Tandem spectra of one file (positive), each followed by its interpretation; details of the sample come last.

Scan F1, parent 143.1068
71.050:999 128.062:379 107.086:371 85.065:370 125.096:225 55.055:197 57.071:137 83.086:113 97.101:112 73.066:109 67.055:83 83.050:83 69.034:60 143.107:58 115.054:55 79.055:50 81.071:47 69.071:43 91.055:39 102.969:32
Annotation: Ion C8H15O2+, likely [M+H]+ of C8H14O2; structure open. Collision energy 27.5.
Fragment ions: m/z 55.055 C4H7+ loss of C4H8O2; m/z 57.071 C4H9+ loss of C4H6O2; m/z 67.055 C5H7+ loss of C3H8O2; m/z 69.034 C4H5O+ loss of C4H10O; m/z 69.071 C5H9+ loss of C3H6O2; m/z 71.050 C4H7O+ loss of C4H8O; m/z 73.066 C4H9O+ loss of C4H6O; m/z 79.055 C6H7+ loss of C2H8O2; m/z 81.071 C6H9+ loss of C2H6O2; m/z 83.050 C5H7O+ loss of C3H8O; m/z 83.086 C6H11+ loss of C2H4O2; m/z 85.065 C5H9O+ loss of C3H6O; m/z 97.101 C7H13+ loss of CH2O2; m/z 107.086 C8H11+ loss of 2 H2O; m/z 125.096 C8H13O+ loss of H2O; m/z 143.107 C8H15O2+ precursor

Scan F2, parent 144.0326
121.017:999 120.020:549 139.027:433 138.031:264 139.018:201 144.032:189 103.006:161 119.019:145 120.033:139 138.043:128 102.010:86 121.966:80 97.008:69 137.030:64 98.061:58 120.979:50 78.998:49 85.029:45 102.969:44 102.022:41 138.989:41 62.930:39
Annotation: Likely calcium adduct ion: CaC4H10NO2+. Collision energy 27.5.

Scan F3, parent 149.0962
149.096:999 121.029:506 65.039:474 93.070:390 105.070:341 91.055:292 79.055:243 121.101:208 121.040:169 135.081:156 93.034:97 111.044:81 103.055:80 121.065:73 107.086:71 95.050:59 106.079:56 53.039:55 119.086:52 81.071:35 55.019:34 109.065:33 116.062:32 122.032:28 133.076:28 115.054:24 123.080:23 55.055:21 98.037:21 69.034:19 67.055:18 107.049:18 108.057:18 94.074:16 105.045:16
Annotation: Composition C10H13O+; not identified further. Collision energy 27.5.
Fragment ions: m/z 53.039 C4H5+ loss of C6H8O; m/z 55.019 C3H3O+ loss of C7H10; m/z 55.055 C4H7+ loss of C6H6O; m/z 65.039 C5H5+ loss of C5H8O; m/z 79.055 C6H7+ loss of C4H6O; m/z 81.071 C6H9+ loss of C4H4O; m/z 91.055 C7H7+ loss of C3H6O; m/z 93.034 C6H5O+ loss of C4H8; m/z 93.070 C7H9+ loss of C3H4O; m/z 95.050 C6H7O+ loss of C4H6; m/z 103.055 C8H7+ loss of C2H6O; m/z 105.070 C8H9+ loss of C2H4O; m/z 106.079 C8H10+•; m/z 107.086 C8H11+ loss of C2H2O; m/z 109.065 C7H9O+ loss of C3H4; m/z 115.054 C9H7+ loss of CH6O; m/z 119.086 C9H11+ loss of CH2O; m/z 121.065 C8H9O+ loss of C2H4; m/z 121.101 C9H13+ loss of CO; m/z 123.080 C8H11O+ loss of C2H2; m/z 135.081 C9H11O+ loss of CH2; m/z 149.096 C10H13O+ precursor

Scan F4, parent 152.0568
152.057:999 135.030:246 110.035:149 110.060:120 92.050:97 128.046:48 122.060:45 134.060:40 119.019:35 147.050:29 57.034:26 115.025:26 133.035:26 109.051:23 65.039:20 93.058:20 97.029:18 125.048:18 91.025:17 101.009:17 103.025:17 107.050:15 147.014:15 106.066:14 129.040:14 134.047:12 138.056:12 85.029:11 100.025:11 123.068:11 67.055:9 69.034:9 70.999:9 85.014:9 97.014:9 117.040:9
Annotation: Composition C5H6N5O+; not identified further. Collision energy 27.5.

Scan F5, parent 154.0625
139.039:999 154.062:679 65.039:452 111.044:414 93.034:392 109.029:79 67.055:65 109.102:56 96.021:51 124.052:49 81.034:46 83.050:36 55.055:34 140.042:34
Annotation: Fragments with one fitting formula: 139.039 C7H7O3+, 111.044 C6H7O2+, 109.029 C6H5O2+, 93.034 C6H5O+. Tentative formulas, best first: C4H13NO3P+ (70% of fragment height). Collision energy 27.5.

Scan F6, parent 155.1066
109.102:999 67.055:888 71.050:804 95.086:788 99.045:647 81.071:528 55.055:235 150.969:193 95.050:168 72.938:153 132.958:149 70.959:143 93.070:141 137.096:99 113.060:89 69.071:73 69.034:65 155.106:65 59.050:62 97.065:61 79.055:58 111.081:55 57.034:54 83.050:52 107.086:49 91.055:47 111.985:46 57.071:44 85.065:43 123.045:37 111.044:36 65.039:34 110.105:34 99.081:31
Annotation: Ion C9H15O2+, likely [M+H]+ of C9H14O2; structure open. Collision energy 27.5.
Structure candidates for C9H14O2 [M+H]+, most likely first: 5-pent-1-enyloxolan-2-one, CCCC=CC1CCC(=O)O1, p=0.21; other, p=0.79
Fragment ions: m/z 55.055 C4H7+; m/z 57.034 C3H5O+ loss of C6H10O; m/z 57.071 C4H9+ loss of C5H6O2; m/z 59.050 C3H7O+ loss of C6H8O; m/z 67.055 C5H7+ loss of C4H8O2; m/z 69.034 C4H5O+ loss of C5H10O; m/z 69.071 C5H9+ loss of C4H6O2; m/z 71.050 C4H7O+ loss of C5H8O; m/z 79.055 C6H7+ loss of C3H8O2; m/z 81.071 C6H9+ loss of C3H6O2; m/z 83.050 C5H7O+ loss of C4H8O; m/z 85.065 C5H9O+ loss of C4H6O; m/z 91.055 C7H7+ loss of C2H8O2; m/z 93.070 C7H9+ loss of C2H6O2; m/z 95.050 C6H7O+ loss of C3H8O; m/z 95.086 C7H11+ loss of C2H4O2; m/z 97.065 C6H9O+ loss of C3H6O; m/z 99.045 C5H7O2+ loss of C4H8; m/z 107.086 C8H11+ loss of CH4O2; m/z 109.102 C8H13+ loss of CH2O2; m/z 111.081 C7H11O+ loss of C2H4O; m/z 113.060 C6H9O2+ loss of C3H6; m/z 137.096 C9H13O+ loss of H2O; m/z 155.106 C9H15O2+ precursor

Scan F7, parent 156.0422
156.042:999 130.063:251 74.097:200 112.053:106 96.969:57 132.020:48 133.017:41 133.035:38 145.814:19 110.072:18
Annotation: Neutral losses: CO2 to 112.053, C3H9N to 96.969. Collision energy 27.5.

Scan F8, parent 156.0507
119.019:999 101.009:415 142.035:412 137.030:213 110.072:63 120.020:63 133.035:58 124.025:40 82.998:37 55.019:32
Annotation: Likely magnesium adduct ion: MgC5H10NO3+. Collision energy 27.5.

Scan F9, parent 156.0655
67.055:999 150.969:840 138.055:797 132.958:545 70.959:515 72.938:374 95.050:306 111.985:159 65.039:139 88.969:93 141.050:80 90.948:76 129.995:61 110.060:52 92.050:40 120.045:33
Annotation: Ion C7H10NO3+, likely [M+H]+ of C7H9NO3; structure open. Some main peaks are unassigned, so the spectrum may be mixed. Collision energy 27.5.

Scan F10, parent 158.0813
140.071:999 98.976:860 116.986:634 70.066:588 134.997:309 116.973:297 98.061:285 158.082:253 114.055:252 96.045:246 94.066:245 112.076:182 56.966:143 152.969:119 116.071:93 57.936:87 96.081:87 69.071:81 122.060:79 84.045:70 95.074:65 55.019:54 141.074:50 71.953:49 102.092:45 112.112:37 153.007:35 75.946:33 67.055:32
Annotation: Ion C7H12NO3+, likely [M+H]+ of C7H11NO3; structure open. Collision energy 27.5.
Fragment ions: m/z 55.019 C3H3O+; m/z 69.071 C5H9+ loss of C2H3NO3; m/z 70.066 C4H8N+ loss of C3H4O3; m/z 84.045 C4H6NO+ loss of C3H6O2; m/z 94.066 C6H8N+ loss of CH2O2 + H2O; m/z 96.045 C5H6NO+ loss of C2H6O2; m/z 96.081 C6H10N+ loss of CH2O3; m/z 98.061 C5H8NO+ loss of C2H4O2; m/z 102.092 C5H12NO+ loss of C2O2; m/z 112.076 C6H10NO+ loss of CH2O2; m/z 114.055 C5H8NO2+ loss of C2H4O; m/z 116.071 C5H10NO2+ loss of C2H2O; m/z 122.060 C7H8NO+ loss of 2 H2O; m/z 140.071 C7H10NO2+ loss of H2O; m/z 158.082 C7H12NO3+ precursor

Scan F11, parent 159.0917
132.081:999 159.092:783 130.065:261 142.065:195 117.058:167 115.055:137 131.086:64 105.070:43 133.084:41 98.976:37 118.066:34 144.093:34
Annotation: Ion C10H11N2+, likely [M+H]+ of C10H10N2; structure open. Collision energy 27.5.
Structure candidates for C10H10N2 [M+H]+, most likely first: 1,2,3,4-tetrahydropyrrolo[2,3-b]indole, c1ccc2c3c([nH]c2c1)NCC3, p=0.15; other, p=0.85
Fragment ions: m/z 105.070 C8H9+ loss of C2H2N2; m/z 115.055 C9H7+ loss of CH4N2; m/z 117.058 C8H7N+•; m/z 130.065 C9H8N+ loss of CH3N; m/z 132.081 C9H10N+ loss of HCN; m/z 142.065 C10H8N+ loss of NH3; m/z 159.092 C10H11N2+ precursor

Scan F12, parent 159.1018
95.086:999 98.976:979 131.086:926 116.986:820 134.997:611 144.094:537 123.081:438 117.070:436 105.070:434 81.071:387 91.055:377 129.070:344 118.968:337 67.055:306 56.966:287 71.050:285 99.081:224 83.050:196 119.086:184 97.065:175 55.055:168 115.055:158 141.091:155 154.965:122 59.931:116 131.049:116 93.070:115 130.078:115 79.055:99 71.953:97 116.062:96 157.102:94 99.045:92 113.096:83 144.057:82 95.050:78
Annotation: Ion C8H15O3+, likely [M+H]+ of C8H14O3; structure open. Collision energy 27.5.

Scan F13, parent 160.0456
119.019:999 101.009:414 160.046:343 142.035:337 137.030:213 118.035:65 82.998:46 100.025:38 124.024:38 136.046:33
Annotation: Likely magnesium adduct ion: MgC4H10NO4+. Collision energy 27.5.

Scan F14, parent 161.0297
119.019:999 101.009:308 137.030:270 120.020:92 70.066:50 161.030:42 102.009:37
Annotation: Likely magnesium adduct ion: MgC4H9O5+. Collision energy 27.5.

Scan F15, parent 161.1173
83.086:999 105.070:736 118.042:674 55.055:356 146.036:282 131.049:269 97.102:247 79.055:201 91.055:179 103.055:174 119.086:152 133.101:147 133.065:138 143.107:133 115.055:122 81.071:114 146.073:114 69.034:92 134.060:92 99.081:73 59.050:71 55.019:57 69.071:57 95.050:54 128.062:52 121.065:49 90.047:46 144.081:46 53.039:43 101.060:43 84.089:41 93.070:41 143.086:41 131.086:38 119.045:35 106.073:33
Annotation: Tentative composition C8H17O3+. This spectrum alone may not be enough to confirm it. Collision energy 27.5.

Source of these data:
Organism listed for the study: Schisandra chinensis
Acquired on: Q Exactive
Title: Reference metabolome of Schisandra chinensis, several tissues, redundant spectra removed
